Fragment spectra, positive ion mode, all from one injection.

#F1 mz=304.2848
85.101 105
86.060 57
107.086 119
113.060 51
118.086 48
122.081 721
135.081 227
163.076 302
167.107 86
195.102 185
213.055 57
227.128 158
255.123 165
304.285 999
Likely formula C17H37NO3 ([M+H]+, ion C17H38NO3+). Retention 536 s.

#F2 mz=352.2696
81.070 94 C6H9+
95.086 169 C7H11+
127.075 75 C7H11O2+
147.081 63 C10H11O+
147.117 159 C11H15+
161.133 86 C12H17+ loss of C5H21NO6
179.143 86 C12H19O+ loss of C5H19NO5
189.128 191 C13H17O+ loss of C4H21NO5
207.138 463
224.165 150
239.164 999 C14H23O3+ loss of C3H15NO3
256.191 63 C14H26NO3+ loss of C3H12O3
317.211 62
335.222 58
Best ion formula, uncertain: C17H38NO6+. Another ion of the same compound would help confirm this. Retention 600 s.

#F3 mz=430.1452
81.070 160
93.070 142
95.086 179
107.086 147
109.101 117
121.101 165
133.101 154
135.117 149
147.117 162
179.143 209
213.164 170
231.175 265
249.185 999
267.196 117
By mass alone: 147.117 C11H15+, 135.117 C10H15+, 133.101 C10H13+, 121.101 C9H13+, 109.101 C8H13+, 107.086 C8H11+, 95.086 C7H11+, 93.070 C7H9+, 81.070 C6H9+. Candidate ion formulas, none certain: C20H29ClNO5S+ 0.08. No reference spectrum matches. Retention 559 s.

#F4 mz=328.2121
93.070 171 C7H9+
99.044 525 C5H7O2+
99.081 72 C6H11O+
107.086 212 C8H11+
125.096 258 C8H13O+
143.107 633 C8H15O2+ loss of C9H15NO3
151.112 64 C10H15O+ loss of C7H15NO4
275.165 88 C17H23O3+ loss of 2 H2O + NH3
281.980 364
282.017 399
293.175 83 C17H25O4+ loss of H2O + NH3
310.012 999
311.005 67
311.185 103 C17H27O5+ loss of NH3
Likely formula C17H26O5 ([M+NH4]+, ion C17H30NO5+). Retention 555 s.

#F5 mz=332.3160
88.076 88 C4H10NO+
93.070 43 C7H9+
95.086 83 C7H11+
107.086 62 C8H11+
109.101 52 C8H13+
118.086 38 C5H12NO2+
121.101 47 C9H13+
122.081 88 C4H12NO3+
135.117 200 C10H15+ loss of C9H27NO3
153.127 46 C10H17O+ loss of C9H25NO2
191.179 64
239.164 98
284.295 358 C18H38NO+ loss of CH4O2
332.316 999 precursor
Best ion formula, uncertain: C19H42NO3+. A better scan would help confirm this. Retention 587 s.

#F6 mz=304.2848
85.101 100 C6H13+
86.060 48 C4H8NO+
88.076 50 C4H10NO+
113.060 292 C6H9O2+ loss of C11H29NO
118.086 47 C5H12NO2+ loss of C12H26O
122.081 617 C4H12NO3+ loss of C13H26
256.264 54 C16H34NO+ loss of CH4O2
304.285 999 precursor
Best ion formula, uncertain: C17H38NO3+. Retention 530 s.
Possible structures for C17H37NO3 [M+H]+ (probability): N,N-bis(2-hydroxyethyl)tridecan-1-amine oxide, CCCCCCCCCCCCC[N+]([O-])(CCO)CCO 0.44; not listed 0.56

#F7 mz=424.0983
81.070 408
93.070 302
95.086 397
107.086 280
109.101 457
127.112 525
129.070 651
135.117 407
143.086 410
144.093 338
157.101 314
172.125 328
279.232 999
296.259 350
By mass alone: 157.101 C12H13+, 143.086 C11H11+, 135.117 C10H15+, 129.070 C10H9+, 127.112 C8H15O+, 109.101 C8H13+, 107.086 C8H11+, 95.086 C7H11+, 93.070 C7H9+, 81.070 C6H9+. No confident formula. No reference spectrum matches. Retention 602 s.

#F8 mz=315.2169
81.070 162 C6H9+
83.049 67 C5H7O+
95.086 166 C7H11+
101.060 153 C5H9O2+
105.034 193 C7H5O+
111.044 352 C6H7O2+
115.075 104 C6H11O2+
129.055 290 C6H9O3+ loss of C11H22O2
137.133 48 C10H17+ loss of C7H14O5
143.070 67 C7H11O3+ loss of C10H20O2
147.065 87 C6H11O4+ loss of C11H20O
149.060 999 C9H9O2+ loss of C8H22O3
161.081 66 C7H13O4+ loss of C10H18O
Likely formula C17H30O5 ([M+H]+, ion C17H31O5+). Retention 600 s.

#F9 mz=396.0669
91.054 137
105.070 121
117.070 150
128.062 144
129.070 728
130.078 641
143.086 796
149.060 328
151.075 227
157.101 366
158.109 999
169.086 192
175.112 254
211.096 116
By mass alone: 169.086 C9H13O3+, 157.101 C12H13+, 151.075 C9H11O2+, 143.086 C11H11+, 129.070 C10H9+, 117.070 C9H9+, 105.070 C8H9+, 91.054 C7H7+. Candidate ion formulas, none certain: C18H19ClNO5S+ 0.25; C11H20NNaO11P+ 0.17. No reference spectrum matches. Retention 531 s.

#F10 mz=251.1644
95.086 145 C7H11+ loss of C8H12O3
97.065 999 C6H9O+ loss of C9H14O2
107.086 169 C8H11+ loss of C7H12O3
121.101 161 C9H13+ loss of C6H10O3
133.101 139 C10H13+ loss of C5H10O3
147.117 140 C11H15+ loss of C4H8O3
149.096 252 C10H13O+ loss of C5H10O2
151.076 889 C9H11O2+ loss of C6H12O
191.143 187 C13H19O+ loss of C2H4O2
205.159 157 C14H21O+ loss of CH2O2
207.138 140 C13H19O2+ loss of C2H4O
219.066 974
233.154 418 C15H21O2+ loss of H2O
251.165 392 precursor
Likely formula C15H22O3 ([M+H]+, ion C15H23O3+). Retention 537 s.

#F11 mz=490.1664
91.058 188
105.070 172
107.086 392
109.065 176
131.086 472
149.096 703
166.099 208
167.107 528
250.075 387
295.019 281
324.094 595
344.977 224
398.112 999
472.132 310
By mass alone: 167.107 C10H15O2+, 149.096 C10H13O+, 131.086 C10H11+, 109.065 C7H9O+, 107.086 C8H11+, 105.070 C8H9+. No confident formula. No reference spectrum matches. Retention 584 s.

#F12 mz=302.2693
86.060 26 C4H8NO+
102.055 259 C4H8NO2+
113.060 159 C6H9O2+ loss of C11H27NO
114.063 98
116.071 630 C5H10NO2+ loss of C12H26O
120.066 29 C4H10NO3+ loss of C13H26
249.185 28
267.196 59
284.259 34 C17H34NO2+ loss of H2O
302.269 999 precursor
Likely CCCCCCCCCCCCCNC(C(=O)O)C(C)O or a close isomer (C17H35NO3, [M+H]+). Retention 557 s.

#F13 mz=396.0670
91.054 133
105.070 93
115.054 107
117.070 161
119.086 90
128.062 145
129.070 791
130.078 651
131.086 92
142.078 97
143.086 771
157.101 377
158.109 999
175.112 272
By mass alone: 157.101 C12H13+, 143.086 C11H11+, 131.086 C10H11+, 129.070 C10H9+, 119.086 C9H11+, 117.070 C9H9+, 115.054 C9H7+, 105.070 C8H9+, 91.054 C7H7+. Candidate ion formulas, none certain: C21H16Cl2N3O+ 0.25; C18H19ClNO5S+ 0.14. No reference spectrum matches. Retention 525 s.

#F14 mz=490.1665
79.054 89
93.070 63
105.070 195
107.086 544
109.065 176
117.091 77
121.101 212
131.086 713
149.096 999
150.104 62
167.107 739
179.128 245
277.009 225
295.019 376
By mass alone: 167.107 C10H15O2+, 149.096 C10H13O+, 131.086 C10H11+, 121.101 C9H13+, 117.091 C6H13O2+, 109.065 C7H9O+, 107.086 C8H11+, 105.070 C8H9+, 93.070 C7H9+, 79.054 C6H7+. No confident formula. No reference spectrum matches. Retention 540 s.

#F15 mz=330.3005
81.070 277 C6H9+
95.086 160 C7H11+
102.055 999 C4H8NO2+
109.101 195 C8H13+
121.101 159 C9H13+
123.117 410 C9H15+
125.096 179 C8H13O+
135.117 145 C10H15+ loss of C9H25NO3
139.112 144 C9H15O+ loss of C10H25NO2
189.112 186
231.211 364 C17H27+ loss of C2H13NO3
277.216 164
295.227 231
330.300 745 precursor
[M+H]+ of C19H39NO3; a weak lead is CCCCCCCCCCCCCCCNC(C(=O)O)C(C)O or something close to it. Retention 584 s.
Possible structures for C19H39NO3 [M+H]+ (probability): CCCCCCCCCCCCCCCNC(C(=O)O)C(C)O 0.51; not listed 0.49

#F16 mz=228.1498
81.070 417 C6H9+ loss of C8H9N3
83.086 361 C6H11+ loss of C8H7N3
93.070 126 C7H9+ loss of C7H9N3
95.086 999 C7H11+ loss of C7H7N3
97.101 270 C7H13+ loss of C7H5N3
109.101 652 C8H13+ loss of C6H5N3
111.080 111
119.086 200 C9H11+ loss of C5H7N3
133.101 247 C10H13+ loss of C4H5N3
147.117 131 C11H15+ loss of C3H3N3
151.148 120
175.148 710
193.159 287
211.169 98
Best ion formula, uncertain: C14H18N3+. Retention 499 s.

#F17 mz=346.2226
81.070 344 C6H9+
91.054 760 C7H7+
95.086 329 C7H11+
98.984 999
107.086 204 C8H11+
109.101 455 C8H13+
113.060 759 C6H9O2+
155.107 203 C9H15O2+ loss of C8H17NO4
173.118 253 C9H17O3+ loss of C8H15NO3
254.248 406
265.217 794
275.201 219
293.211 626
311.223 272
Ion formula C17H32NO6+; adduct and structure open. A better scan would help confirm this. Retention 563 s.

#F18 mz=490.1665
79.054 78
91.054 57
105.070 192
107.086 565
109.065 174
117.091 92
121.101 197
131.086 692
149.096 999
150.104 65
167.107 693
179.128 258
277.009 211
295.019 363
By mass alone: 167.107 C10H15O2+, 149.096 C10H13O+, 131.086 C10H11+, 121.101 C9H13+, 117.091 C6H13O2+, 109.065 C7H9O+, 107.086 C8H11+, 105.070 C8H9+, 91.054 C7H7+, 79.054 C6H7+. No confident formula. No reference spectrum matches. Retention 570 s.

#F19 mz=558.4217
99.081 42 C6H11O+
115.076 132 C6H11O2+
117.091 999 C6H13O2+
175.133 438 C9H19O3+
233.175 154 C12H25O4+
Tentatively PPG (9), CC(O)COC(C)COC(C)COC(C)COC(C)COC(C)COC(C)COC(C)COC(C)CO (C27H56O10, [M+NH4]+). Class: Organooxygen compounds. Retention 513 s.
Possible structures for C27H56O10 [M+NH4]+ (probability): PPG (9), CC(O)COC(C)COC(C)COC(C)COC(C)COC(C)COC(C)COC(C)COC(C)CO 0.67; not listed 0.33

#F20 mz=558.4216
99.081 46 C6H11O+
101.096 47 C6H13O+
115.075 158 C6H11O2+
117.091 999 C6H13O2+
175.133 430 C9H19O3+
233.175 179 C12H25O4+
Tentatively PPG (9), CC(O)COC(C)COC(C)COC(C)COC(C)COC(C)COC(C)COC(C)COC(C)CO (C27H56O10, [M+NH4]+). Class: Organooxygen compounds. Retention 519 s.
Possible structures for C27H56O10 [M+NH4]+ (probability): PPG (9), CC(O)COC(C)COC(C)COC(C)COC(C)COC(C)COC(C)COC(C)COC(C)CO 0.67; not listed 0.33

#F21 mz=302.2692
81.070 92 C6H9+
93.070 82 C7H9+
95.049 68 C6H7O+
95.086 66 C7H11+
99.044 83 C5H7O2+
102.055 999 C4H8NO2+
107.086 88 C8H11+ loss of C9H25NO3
109.101 66 C8H13+ loss of C9H23NO3
116.071 169 C5H10NO2+ loss of C12H26O
120.066 176 C4H10NO3+ loss of C13H26
127.075 102 C7H11O2+ loss of C10H25NO
249.185 79
267.196 183
302.269 994 precursor
Likely CCCCCCCCCCCCCNC(C(=O)O)C(C)O or a close isomer (C17H35NO3, [M+H]+). Retention 549 s.
Possible structures for C17H35NO3 [M+H]+ (probability): CCCCCCCCCCCCCNC(C(=O)O)C(C)O 0.36; not listed 0.64

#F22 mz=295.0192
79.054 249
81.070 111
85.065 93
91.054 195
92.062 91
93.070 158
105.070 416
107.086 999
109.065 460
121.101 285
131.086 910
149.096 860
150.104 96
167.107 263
By mass alone: 93.070 C7H9+, 91.054 C7H7+, 85.065 C5H9O+, 81.070 C6H9+, 79.054 C6H7+. Often a marker: 91.054 (benzyl or tropylium); isomers are possible. No confident formula. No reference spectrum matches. Retention 554 s.

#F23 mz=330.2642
95.049 567 C6H7O+
95.086 397 C7H11+
119.086 494 C9H11+
121.101 586 C9H13+
127.075 661 C7H11O2+
145.101 563 C11H13+ loss of C7H23NO4
161.096 360 C11H13O+ loss of C7H23NO3
161.133 456 C12H17+ loss of C6H19NO4
163.112 407 C11H15O+ loss of C7H21NO3
167.107 450 C10H15O2+ loss of C8H21NO2
185.132 539
203.143 999
221.154 974
253.180 447 C15H25O3+ loss of C3H11NO
Likely formula C18H32O4 ([M+NH4]+, ion C18H36NO4+). A better scan would help confirm this. Retention 534 s.

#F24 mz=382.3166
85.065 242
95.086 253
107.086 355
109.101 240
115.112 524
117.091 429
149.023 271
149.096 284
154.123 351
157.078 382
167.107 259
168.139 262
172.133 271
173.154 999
By mass alone: 173.154 C10H21O2+, 172.133 C9H18NO2+, 168.139 C10H18NO+, 167.107 C10H15O2+, 154.123 C9H16NO+, 149.096 C10H13O+, 117.091 C6H13O2+, 115.112 C7H15O+, 109.101 C8H13+, 107.086 C8H11+, 95.086 C7H11+, 85.065 C5H9O+. No confident formula. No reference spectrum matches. Retention 588 s.

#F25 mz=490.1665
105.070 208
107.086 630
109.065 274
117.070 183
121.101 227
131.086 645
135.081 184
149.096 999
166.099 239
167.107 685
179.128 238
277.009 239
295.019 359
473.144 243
By mass alone: 167.107 C10H15O2+, 149.096 C10H13O+, 135.081 C9H11O+, 131.086 C10H11+, 121.101 C9H13+, 117.070 C9H9+, 109.065 C7H9O+, 107.086 C8H11+, 105.070 C8H9+. No confident formula. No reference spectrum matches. Retention 560 s.

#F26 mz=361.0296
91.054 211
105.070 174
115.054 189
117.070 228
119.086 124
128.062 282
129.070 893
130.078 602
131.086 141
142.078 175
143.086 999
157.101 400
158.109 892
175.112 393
By mass alone: 157.101 C12H13+, 143.086 C11H11+, 131.086 C10H11+, 129.070 C10H9+, 119.086 C9H11+, 117.070 C9H9+, 115.054 C9H7+, 105.070 C8H9+, 91.054 C7H7+. Often a marker: 91.054 (benzyl or tropylium); isomers are possible. Candidate ion formulas, none certain: C15H14BrN4O2+ 0.38. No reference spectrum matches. Retention 522 s.

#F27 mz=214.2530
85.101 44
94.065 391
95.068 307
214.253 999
Ion formula C14H32N+; adduct and structure open. Retention 504 s.

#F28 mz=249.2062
107.086 371 C8H11+ loss of C5H18O4
115.112 999 C7H15O+ loss of C6H14O3
117.091 594 C6H13O2+ loss of C7H16O2
119.086 306 C9H11+ loss of C4H18O4
121.101 265 C9H13+ loss of C4H16O4
131.086 242
133.101 268 C10H13+ loss of C3H16O4
173.133 277
173.154 762 C10H21O2+ loss of C3H8O2
187.148 253
189.128 253
189.164 301
231.139 415
231.175 739
Likely formula C13H28O4 ([M+H]+, ion C13H29O4+). Retention 513 s.

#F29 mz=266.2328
97.101 89 C7H13+ loss of C6H19NO4
101.096 59 C6H13O+ loss of C7H19NO3
115.112 814 C7H15O+ loss of C6H17NO3
117.091 390 C6H13O2+ loss of C7H19NO2
173.154 999 C10H21O2+ loss of C3H11NO2
191.107 183
231.138 66
249.150 151
249.206 652 C13H29O4+ loss of NH3
Tentatively Tri(propylene glycol) butyl ether, CCCCOCC(C)OCC(C)OCC(C)O (C13H28O4, [M+NH4]+). Class: Organooxygen compounds. Retention 501 s.
Possible structures for C13H28O4 [M+NH4]+ (probability): Tri(propylene glycol) butyl ether, CCCCOCC(C)OCC(C)OCC(C)O 0.69; 3-[3-(3-butoxypropoxy)propoxy]propan-1-ol, CCCCOCCCOCCCOCCCO 0.08; not listed 0.23

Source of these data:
Source given for the study: environmental samples
Instrument: Q Exactive
Study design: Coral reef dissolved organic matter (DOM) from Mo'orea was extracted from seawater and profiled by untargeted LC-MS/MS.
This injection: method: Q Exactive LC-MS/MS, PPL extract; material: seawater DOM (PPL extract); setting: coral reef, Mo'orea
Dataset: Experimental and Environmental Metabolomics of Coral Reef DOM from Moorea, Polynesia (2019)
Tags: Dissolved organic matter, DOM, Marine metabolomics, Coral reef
